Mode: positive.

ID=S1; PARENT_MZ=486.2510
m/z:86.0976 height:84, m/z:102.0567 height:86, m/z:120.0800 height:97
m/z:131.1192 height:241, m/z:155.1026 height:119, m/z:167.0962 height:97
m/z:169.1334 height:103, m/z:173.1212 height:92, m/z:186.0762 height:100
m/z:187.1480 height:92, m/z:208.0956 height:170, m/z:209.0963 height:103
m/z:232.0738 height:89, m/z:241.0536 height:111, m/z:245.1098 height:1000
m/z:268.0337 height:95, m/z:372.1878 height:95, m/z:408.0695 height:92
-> By mass alone: 169.1334 C9H17N2O+, 120.0800 C8H10N+. Retention time: 57 s.

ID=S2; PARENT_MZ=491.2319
m/z:104.0532 height:610 ion:C4H10NS+, m/z:116.0695 height:294, m/z:120.0807 height:528 ion:C8H10N+
m/z:121.0833 height:146, m/z:181.0945 height:153, m/z:185.0912 height:130 ion:C8H13N2O3+
m/z:201.1050 height:704 ion:C9H17N2OS+, m/z:202.1118 height:121, m/z:211.1436 height:125 ion:C11H19N2O2+
m/z:213.1228 height:164 ion:C10H17N2O3+, m/z:217.1337 height:1000 ion:C13H17N2O+, m/z:225.1635 height:132 ion:C17H21+
m/z:229.0997 height:139 ion:C10H17N2O2S+, m/z:245.1278 height:458 ion:C14H17N2O2+, m/z:260.1633 height:123 ion:C16H22NO2+
m/z:263.1391 height:282 ion:C14H19N2O3+, m/z:328.1672 height:323 ion:C15H26N3O3S+, m/z:376.1706 height:520
-> C24H35N4O5S+; most likely C24H34N4O5S as [M+H]+. No structure assigned. (p = 0.77). Retention time: 123 s.
Possible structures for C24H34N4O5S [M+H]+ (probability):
- CSCCC(N)C(=O)N1CCCC1C(=O)NC(Cc1ccccc1)C(=O)N1CCCC1C(=O)O (in silico) 12%
- something else 88%

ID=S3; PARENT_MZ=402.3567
m/z:85.0283 height:107 ion:C4H5O2+, m/z:144.1032 height:30, m/z:283.2622 height:1000 ion:C18H35O2+
m/z:284.2657 height:207, m/z:285.2668 height:24, m/z:341.2637 height:35
m/z:400.3401 height:80, m/z:402.3620 height:33 ion:precursor
-> [M]+ of C23H48NO4; a weak lead is 2-hexadecanoyloxyethyl-bis(2-hydroxyethyl)-methylazanium, CCCCCCCCCCCCCCCC(=O)OCC[N+](C)(CCO)CCO or something close to it. (p = 0.68). Retention time: 270 s.
Possible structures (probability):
- 2-hexadecanoyloxyethyl-bis(2-hydroxyethyl)-methylazanium, CCCCCCCCCCCCCCCC(=O)OCC[N+](C)(CCO)CCO as [M]+ 68%
- 2-[2-[2-(methylamino)ethoxy]ethoxy]ethyl hexadecanoate, CCCCCCCCCCCCCCCC(=O)OCCOCCOCCNC as [M+H]+ 5%
- something else 27%

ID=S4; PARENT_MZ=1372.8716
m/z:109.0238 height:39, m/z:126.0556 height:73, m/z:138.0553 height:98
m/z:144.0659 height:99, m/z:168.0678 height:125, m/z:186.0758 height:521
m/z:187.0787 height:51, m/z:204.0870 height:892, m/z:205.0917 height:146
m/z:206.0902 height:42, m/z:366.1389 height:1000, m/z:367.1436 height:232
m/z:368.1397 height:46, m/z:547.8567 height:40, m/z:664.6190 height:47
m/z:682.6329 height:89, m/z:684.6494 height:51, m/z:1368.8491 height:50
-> By mass alone: 144.0659 C6H10NO3+, 138.0553 C7H8NO2+, 126.0556 C6H8NO2+. Retention time: 285 s.

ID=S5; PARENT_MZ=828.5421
m/z:79.0545 height:82 ion:C6H7+, m/z:115.0772 height:64, m/z:124.9982 height:68
m/z:146.9830 height:165 ion:C4H4O4P+, m/z:184.0730 height:1000 ion:C5H15NO4P+, m/z:187.9990 height:88
m/z:264.2620 height:84, m/z:282.2768 height:68, m/z:311.2609 height:66
m/z:569.1412 height:66, m/z:645.4830 height:148 ion:C36H70O7P+, m/z:646.4711 height:72
m/z:650.6417 height:103, m/z:668.6516 height:66, m/z:769.4642 height:130 ion:C41H70O11P+ (C3H9N lost)
m/z:770.4727 height:76, m/z:825.6255 height:68, m/z:826.7716 height:109
-> Tentative composition C44H79NO11P+. This scan alone may not settle the call. (p = 0.65). Retention time: 392 s.
Possible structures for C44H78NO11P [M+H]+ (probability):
- CCCCCC=CCC1C(=CC2OC2CCCC(=O)OC(COC(=O)CCCCCCCCCCCCCCC)COP(=O)([O-])OCC[N+](C)(C)C)C(=O)CC1O 22%
- something else 78%

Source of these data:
Sample origin: Mus musculus
Acquired on: impact
Material: feces
Genotype: ApoE knockout
Study: ApoE-Knockout Mice Hypoxia Antibiotics
Repository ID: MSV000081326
